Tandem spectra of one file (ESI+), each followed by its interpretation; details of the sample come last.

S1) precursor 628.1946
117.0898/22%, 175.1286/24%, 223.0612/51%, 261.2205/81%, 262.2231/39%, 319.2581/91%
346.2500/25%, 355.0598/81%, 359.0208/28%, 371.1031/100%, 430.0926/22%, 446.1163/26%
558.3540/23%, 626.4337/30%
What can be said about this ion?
Best ion formula, uncertain: C27H34NO16+. This scan alone may not settle the call. Confidence 0.79. RT 496 s.
Peak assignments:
- 446.1163 C14H24NO15+
- 359.0208 C13H11O12+
- 261.2205 C18H29O+
- 223.0612 C11H11O5+
- 117.0898 C6H13O2+

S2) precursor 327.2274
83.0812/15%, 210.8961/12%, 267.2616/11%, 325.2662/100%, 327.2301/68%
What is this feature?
Best ion formula, uncertain: C20H32NaO2+. Another ion of the same compound would help confirm this. Much of the strong signal is not assigned to this ion. RT 447 s.

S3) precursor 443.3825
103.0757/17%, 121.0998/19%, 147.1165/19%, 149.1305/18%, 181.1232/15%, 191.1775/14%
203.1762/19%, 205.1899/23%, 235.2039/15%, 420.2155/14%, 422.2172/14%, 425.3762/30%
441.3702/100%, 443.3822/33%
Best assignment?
Ion formula C30H51O2+; adduct and structure open. This scan alone may not settle the call. RT 452 s.

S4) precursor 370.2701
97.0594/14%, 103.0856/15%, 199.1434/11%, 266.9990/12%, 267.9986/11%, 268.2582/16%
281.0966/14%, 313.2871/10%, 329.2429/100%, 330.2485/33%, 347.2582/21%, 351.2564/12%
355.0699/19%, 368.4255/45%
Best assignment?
Best ion formula, uncertain: C22H37NNaO2+. Another ion of the same compound would help confirm this. Much of the strong signal is not assigned to this ion. RT 463 s.

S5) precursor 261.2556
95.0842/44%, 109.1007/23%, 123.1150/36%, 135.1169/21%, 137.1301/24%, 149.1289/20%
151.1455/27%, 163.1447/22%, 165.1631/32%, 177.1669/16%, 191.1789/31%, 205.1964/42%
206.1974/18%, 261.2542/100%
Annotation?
Ion formula C19H33+; adduct and structure open. This scan alone may not settle the call. RT 452 s.

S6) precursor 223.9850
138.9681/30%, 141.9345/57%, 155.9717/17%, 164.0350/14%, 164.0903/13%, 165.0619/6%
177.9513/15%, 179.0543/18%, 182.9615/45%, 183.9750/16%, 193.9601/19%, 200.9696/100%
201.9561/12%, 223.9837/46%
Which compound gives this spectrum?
Reads as inorganic or metal-containing ion. This scan alone may not settle the call. Confidence 0.55. RT 508 s.

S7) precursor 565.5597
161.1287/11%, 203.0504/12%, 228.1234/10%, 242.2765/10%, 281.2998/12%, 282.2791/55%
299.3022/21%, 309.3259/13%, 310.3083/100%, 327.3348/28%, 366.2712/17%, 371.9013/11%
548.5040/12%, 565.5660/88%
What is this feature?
Tentatively N-[2-(hexadecanoylamino)ethyl]octadecanamide, CCCCCCCCCCCCCCCCCC(=O)NCCNC(=O)CCCCCCCCCCCCCCC or a related isomer (C36H72N2O2, [M+H]+). This scan alone may not settle the call. Confidence 0.69. RT 507 s.
Candidates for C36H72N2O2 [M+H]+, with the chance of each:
- 69% N-[2-(hexadecanoylamino)ethyl]octadecanamide, CCCCCCCCCCCCCCCCCC(=O)NCCNC(=O)CCCCCCCCCCCCCCC
- 31% something else
Peak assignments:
- 565.5660 precursor
- 327.3348 C20H43N2O+
- 310.3083 C20H40NO+
- 309.3259 C20H41N2+
- 299.3022 C18H39N2O+
- 282.2791 C18H36NO+
- 161.1287 C7H17N2O2+

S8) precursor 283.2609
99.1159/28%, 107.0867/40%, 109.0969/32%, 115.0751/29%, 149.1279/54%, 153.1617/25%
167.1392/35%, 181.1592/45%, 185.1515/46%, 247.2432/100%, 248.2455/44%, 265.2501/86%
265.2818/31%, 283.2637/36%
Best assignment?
Best ion formula, uncertain: C18H35O2+. Much of the strong signal is not assigned to this ion. RT 466 s.

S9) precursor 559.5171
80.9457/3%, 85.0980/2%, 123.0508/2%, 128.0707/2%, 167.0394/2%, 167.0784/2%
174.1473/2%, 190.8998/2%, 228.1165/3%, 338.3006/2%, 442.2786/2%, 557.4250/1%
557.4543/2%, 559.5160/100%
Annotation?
Ion formula C34H68N2NaO2+; adduct and structure open. Another ion of the same compound would help confirm this. RT 530 s.

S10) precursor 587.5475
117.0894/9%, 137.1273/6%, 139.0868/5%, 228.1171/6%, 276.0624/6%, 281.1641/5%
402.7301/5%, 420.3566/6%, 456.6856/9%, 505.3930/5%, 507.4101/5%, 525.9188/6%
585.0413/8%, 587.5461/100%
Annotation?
Ion formula C36H72N2NaO2+; adduct and structure open. Another ion of the same compound would help confirm this. RT 516 s.

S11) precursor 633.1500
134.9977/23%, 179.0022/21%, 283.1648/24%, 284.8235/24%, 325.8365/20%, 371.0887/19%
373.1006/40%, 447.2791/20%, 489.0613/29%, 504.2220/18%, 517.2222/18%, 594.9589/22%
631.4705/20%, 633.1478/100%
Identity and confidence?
Best ion formula, uncertain: C27H30NaO16+. This scan alone may not settle the call. RT 496 s.

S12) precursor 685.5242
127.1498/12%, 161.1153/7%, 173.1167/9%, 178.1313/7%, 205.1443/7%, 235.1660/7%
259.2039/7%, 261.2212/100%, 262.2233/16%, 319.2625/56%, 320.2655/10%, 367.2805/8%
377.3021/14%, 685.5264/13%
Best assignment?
Small ions: 127.1498 C9H19+. RT 511 s.

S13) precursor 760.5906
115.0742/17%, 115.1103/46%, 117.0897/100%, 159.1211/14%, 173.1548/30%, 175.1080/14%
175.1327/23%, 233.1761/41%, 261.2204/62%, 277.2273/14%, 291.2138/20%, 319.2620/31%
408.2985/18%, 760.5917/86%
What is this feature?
A weak lead: PC 34:1, C42H82NO8P, [M+H]+. This scan alone may not settle the call. Confidence 0.59. RT 523 s.
Peak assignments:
- 760.5917 precursor
- 319.2620 C21H35O2+
- 291.2138 C15H31O5+
- 261.2204 C18H29O+
- 233.1761 C12H25O4+
- 175.1327 C9H19O3+
- 173.1548 C10H21O2+
- 117.0897 C6H13O2+
- 115.1103 C7H15O+
- 115.0742 C6H11O2+

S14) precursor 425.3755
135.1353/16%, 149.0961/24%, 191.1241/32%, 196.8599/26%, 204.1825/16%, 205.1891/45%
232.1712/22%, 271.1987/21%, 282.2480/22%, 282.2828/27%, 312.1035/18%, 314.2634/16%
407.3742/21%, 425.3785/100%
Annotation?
Best ion formula, uncertain: C30H49O+. This scan alone may not settle the call. Much of the strong signal is not assigned to this ion. RT 485 s.

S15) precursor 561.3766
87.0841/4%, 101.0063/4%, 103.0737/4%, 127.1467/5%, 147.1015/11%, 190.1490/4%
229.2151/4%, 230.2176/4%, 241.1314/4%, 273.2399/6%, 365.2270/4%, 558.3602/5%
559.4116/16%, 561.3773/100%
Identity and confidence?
Small ions: 127.1467 C9H19+. RT 453 s.

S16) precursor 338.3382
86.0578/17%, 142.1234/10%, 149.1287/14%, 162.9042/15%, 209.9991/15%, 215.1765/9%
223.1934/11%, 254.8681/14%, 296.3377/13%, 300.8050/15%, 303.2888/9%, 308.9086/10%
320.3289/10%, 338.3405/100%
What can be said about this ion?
Best ion formula, uncertain: C22H44NO+. This scan alone may not settle the call. RT 500 s.

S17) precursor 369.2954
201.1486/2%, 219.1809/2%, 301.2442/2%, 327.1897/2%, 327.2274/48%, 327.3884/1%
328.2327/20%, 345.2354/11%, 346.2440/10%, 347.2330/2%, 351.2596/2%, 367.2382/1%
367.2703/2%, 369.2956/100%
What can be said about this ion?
Ion formula C20H42NaO4+; adduct and structure open. Another ion of the same compound would help confirm this. RT 445 s.

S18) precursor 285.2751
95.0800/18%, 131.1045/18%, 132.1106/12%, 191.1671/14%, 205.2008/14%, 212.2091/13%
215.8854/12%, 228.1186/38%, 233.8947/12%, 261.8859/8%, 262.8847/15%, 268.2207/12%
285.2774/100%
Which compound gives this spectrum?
Best ion formula, uncertain: C18H37O2+. This scan alone may not settle the call. Much of the strong signal is not assigned to this ion. RT 492 s.

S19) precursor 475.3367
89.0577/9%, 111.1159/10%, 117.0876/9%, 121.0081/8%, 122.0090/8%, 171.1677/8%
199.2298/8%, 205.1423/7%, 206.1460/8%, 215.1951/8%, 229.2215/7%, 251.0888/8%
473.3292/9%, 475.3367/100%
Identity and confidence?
Ion formula C27H48NaO5+; adduct and structure open. Another ion of the same compound would help confirm this. RT 465 s.

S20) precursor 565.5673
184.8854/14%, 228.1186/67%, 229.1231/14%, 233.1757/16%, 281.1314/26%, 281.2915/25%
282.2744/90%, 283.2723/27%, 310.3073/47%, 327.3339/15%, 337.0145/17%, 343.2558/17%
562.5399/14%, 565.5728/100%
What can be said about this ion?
Ion formula C36H73N2O2+; adduct and structure open. This scan alone may not settle the call. RT 532 s.

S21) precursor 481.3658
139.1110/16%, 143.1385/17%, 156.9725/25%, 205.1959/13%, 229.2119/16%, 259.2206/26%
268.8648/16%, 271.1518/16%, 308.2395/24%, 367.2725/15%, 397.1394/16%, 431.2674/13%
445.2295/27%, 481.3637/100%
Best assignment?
Best ion formula, uncertain: C30H50NaO3+. Another ion of the same compound would help confirm this. Much of the strong signal is not assigned to this ion. RT 466 s.

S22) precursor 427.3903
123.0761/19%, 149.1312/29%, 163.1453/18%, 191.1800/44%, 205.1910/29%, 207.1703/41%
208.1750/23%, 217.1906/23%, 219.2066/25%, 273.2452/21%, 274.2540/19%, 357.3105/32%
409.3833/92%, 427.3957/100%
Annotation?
Best ion formula, uncertain: C30H51O+. Much of the strong signal is not assigned to this ion. RT 472 s.

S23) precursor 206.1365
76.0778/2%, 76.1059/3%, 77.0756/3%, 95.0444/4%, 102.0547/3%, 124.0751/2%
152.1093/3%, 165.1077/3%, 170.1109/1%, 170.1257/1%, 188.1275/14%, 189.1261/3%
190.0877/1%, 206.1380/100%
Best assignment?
Best ion formula, uncertain: C9H20NO4+. This scan alone may not settle the call. RT 534 s.

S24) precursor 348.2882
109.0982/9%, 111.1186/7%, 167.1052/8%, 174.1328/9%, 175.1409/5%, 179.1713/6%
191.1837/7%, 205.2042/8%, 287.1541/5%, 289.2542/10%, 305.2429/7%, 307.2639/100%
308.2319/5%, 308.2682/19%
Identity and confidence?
Best ion formula, uncertain: C22H38NO2+. Confidence 0.58. RT 453 s.
Peak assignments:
- 307.2639 C20H35O2+ (loss of C2H3N)
- 289.2542 C20H33O+ (loss of C2H5NO)
- 167.1052 C10H15O2+

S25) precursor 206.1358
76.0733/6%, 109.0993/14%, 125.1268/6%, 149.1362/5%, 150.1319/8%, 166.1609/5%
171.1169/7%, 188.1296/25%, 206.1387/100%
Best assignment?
[M+H]+ of C9H19NO4; best candidate, uncertain: Dexpanthenol, CC(C)(CO)C(O)C(=O)NCCCO. This scan alone may not settle the call. Confidence 0.69. RT 462 s.
Candidates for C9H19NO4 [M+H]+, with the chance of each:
- 69% Dexpanthenol, CC(C)(CO)C(O)C(=O)NCCCO
- 4% 2,4-dihydroxy-N-(3-hydroxypropyl)-2,3-dimethylbutanamide, CC(CO)C(C)(O)C(=O)NCCCO
- 3% CC(O)CNC(=O)C(O)C(C)(C)CO (in silico)
- 24% something else
Peak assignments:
- 206.1387 precursor
- 188.1296 C9H18NO3+ (loss of H2O)
- 109.0993 C8H13+ (loss of CH7NO4)

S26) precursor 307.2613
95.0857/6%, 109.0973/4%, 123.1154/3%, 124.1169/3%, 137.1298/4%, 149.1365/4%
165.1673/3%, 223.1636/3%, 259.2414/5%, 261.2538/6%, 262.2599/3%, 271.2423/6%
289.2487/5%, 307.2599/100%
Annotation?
Ion formula C20H35O2+; adduct and structure open. RT 452 s.

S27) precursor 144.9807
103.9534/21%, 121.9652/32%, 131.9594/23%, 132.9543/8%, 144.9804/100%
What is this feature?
Reads as inorganic or metal-containing ion. Confidence 0.80. RT 477 s.

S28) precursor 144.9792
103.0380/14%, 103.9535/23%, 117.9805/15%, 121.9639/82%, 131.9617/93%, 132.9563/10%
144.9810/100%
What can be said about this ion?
Reads as inorganic or metal-containing ion. Confidence 0.80. RT 506 s.

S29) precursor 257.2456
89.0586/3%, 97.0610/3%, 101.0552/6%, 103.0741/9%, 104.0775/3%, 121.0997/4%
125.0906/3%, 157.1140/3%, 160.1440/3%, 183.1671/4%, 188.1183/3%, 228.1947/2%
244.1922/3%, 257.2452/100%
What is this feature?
Ion formula C16H33O2+; adduct and structure open. This scan alone may not settle the call. RT 459 s.

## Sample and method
Organism or sample type: Homo sapiens
Mass spectrometer: maXis
Preparation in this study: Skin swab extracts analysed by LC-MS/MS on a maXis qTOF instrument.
Material: skin swab extract
Dataset: skin swabs
